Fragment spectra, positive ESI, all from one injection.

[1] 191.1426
69.0341 : 6 = C4H5O+, 69.0704 : 3, 79.0546 : 4 = C6H7+, 81.0702 : 9 = C6H9+, 91.0546 : 5 = C7H7+, 93.0702 : 7 = C7H9+ loss of C6H10O, 95.0861 : 3, 105.0699 : 15 = C8H9+ loss of C5H10O, 107.0490 : 2, 107.0855 : 17 = C8H11+ loss of C5H8O, 109.0647 : 6 = C7H9O+ loss of C6H10, 109.1012 : 4 = C8H13+ loss of C5H6O, 119.0854 : 6 = C9H11+ loss of C4H8O, 121.0645 : 3, 121.1009 : 10 = C9H13+ loss of C4H6O, 131.0851 : 15 = C10H11+ loss of C3H8O, 133.1007 : 100 = C10H13+ loss of C3H6O, 135.0800 : 9 = C9H11O+ loss of C4H8, 137.0956 : 14, 145.1008 : 6 = C11H13+ loss of C2H6O, 147.1162 : 4, 149.0956 : 5, 149.1320 : 10, 158.1086 : 4, 163.1111 : 2, 163.1469 : 4, 173.1318 : 22, 191.1422 : 26 = precursor
Annotation?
Likely formula C13H20O2 ([M+H-H2O]+, ion C13H19O+). This scan alone may not settle the call. It comes off at 1.9 min.

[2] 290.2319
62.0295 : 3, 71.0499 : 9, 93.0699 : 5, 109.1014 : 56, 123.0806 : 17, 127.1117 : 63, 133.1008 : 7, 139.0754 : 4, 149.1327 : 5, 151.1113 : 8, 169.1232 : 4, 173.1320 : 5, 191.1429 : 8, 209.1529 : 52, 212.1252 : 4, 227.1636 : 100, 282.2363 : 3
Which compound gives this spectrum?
Tentative composition C15H32NO4+. It comes off at 1.8 min.

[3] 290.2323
53.0486 : 3, 61.0493 : 4, 81.0703 : 3, 83.0498 : 21 = C5H7O+, 93.0703 : 7 = C7H9+, 99.0443 : 17 = C5H7O2+, 99.0804 : 13 = C6H11O+, 127.0755 : 100 = C7H11O2+, 133.1012 : 6 = C10H13+, 151.1116 : 5 = C10H15O+, 153.0907 : 23 = C9H13O2+, 173.1331 : 7 = C13H17+, 174.7839 : 3, 191.1436 : 4 = C13H19O+ loss of C2H13NO3, 209.1535 : 45 = C13H21O2+ loss of C2H11NO2
What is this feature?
Tentative composition C15H32NO4+. It comes off at 1.4 min.

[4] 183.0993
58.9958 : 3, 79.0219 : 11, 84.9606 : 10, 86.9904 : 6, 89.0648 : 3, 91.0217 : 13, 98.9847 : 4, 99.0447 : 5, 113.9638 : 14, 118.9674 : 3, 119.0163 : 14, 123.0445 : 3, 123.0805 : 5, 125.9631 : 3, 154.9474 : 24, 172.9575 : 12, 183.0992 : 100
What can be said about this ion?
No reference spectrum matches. Formula: undetermined. Low-mass fragments fit 123.0445 C7H7O2+. It comes off at 0.9 min.

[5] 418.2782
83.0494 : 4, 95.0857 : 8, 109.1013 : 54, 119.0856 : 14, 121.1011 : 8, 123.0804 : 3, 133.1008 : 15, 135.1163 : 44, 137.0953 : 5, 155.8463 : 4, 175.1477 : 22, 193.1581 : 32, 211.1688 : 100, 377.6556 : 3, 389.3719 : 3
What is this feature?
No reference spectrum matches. Formula: undetermined. Low-mass fragments fit 121.1011 C9H13+, 119.0856 C9H11+, 109.1013 C8H13+, 95.0857 C7H11+. It comes off at 1.9 min.

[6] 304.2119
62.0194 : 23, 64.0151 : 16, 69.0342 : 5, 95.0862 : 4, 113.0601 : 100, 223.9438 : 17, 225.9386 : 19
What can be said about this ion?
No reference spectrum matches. Candidate ion formulas, none certain: C15H30NO5+ 0.28. Low-mass fragments fit 113.0601 C6H9O2+, 69.0342 C4H5O+. It comes off at 1.7 min.

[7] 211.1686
55.0550 : 5 = C4H7+, 57.0706 : 3, 67.0549 : 12 = C5H7+, 69.0341 : 7 = C4H5O+, 69.0705 : 14 = C5H9+, 71.0497 : 3, 81.0704 : 17 = C6H9+, 83.0496 : 11 = C5H7O+, 83.0860 : 9 = C6H11+, 85.0652 : 4 = C5H9O+, 93.0702 : 8 = C7H9+, 95.0493 : 2, 95.0858 : 33 = C7H11+, 97.1015 : 2, 99.0807 : 4, 105.0699 : 5 = C8H9+, 107.0856 : 19 = C8H11+, 109.0648 : 12 = C7H9O+, 109.1012 : 100 = C8H13+, 111.0804 : 4 = C7H11O+, 119.0854 : 22, 121.1011 : 11 = C9H13+ loss of C4H10O2, 123.0804 : 13 = C8H11O+ loss of C5H12O, 123.1166 : 10 = C9H15+ loss of C4H8O2, 133.1009 : 18 = C10H13+ loss of C3H10O2, 135.1165 : 74 = C10H15+ loss of C3H8O2, 137.0956 : 18 = C9H13O+ loss of C4H10O, 139.1109 : 3, 149.1322 : 7 = C11H17+ loss of C2H6O2, 151.1114 : 10 = C10H15O+ loss of C3H8O, 151.1477 : 14 = C11H19+ loss of C2H4O2, 153.1269 : 4, 165.1637 : 3, 175.1476 : 23, 193.1582 : 24, 211.1684 : 4 = precursor
Annotation?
Likely formula C13H22O2 ([M+H]+, ion C13H23O2+). It comes off at 1.9 min.

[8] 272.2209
53.9395 : 2, 55.0548 : 4, 61.0116 : 3, 81.0702 : 11 = C6H9+, 83.0860 : 100 = C6H11+, 85.0649 : 7 = C5H9O+, 88.9528 : 5, 95.0489 : 3, 103.9221 : 4, 109.0651 : 5 = C7H9O+, 115.9215 : 4, 116.9293 : 7, 123.1170 : 3, 127.0750 : 22 = C7H11O2+, 133.1012 : 5 = C10H13+, 133.9321 : 5, 149.9638 : 10, 193.9525 : 27, 211.9628 : 7
Annotation?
Tentative composition C15H30NO3+. This scan alone may not settle the call. It comes off at 1.8 min.

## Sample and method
Sample origin: Astrotrichilia valiandra
MS platform: Q Exactive
Sample: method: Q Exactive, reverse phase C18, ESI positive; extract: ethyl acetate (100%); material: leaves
Title: sdiv ecometabolomics toydataset
Keywords: ecometabolomics
MassIVE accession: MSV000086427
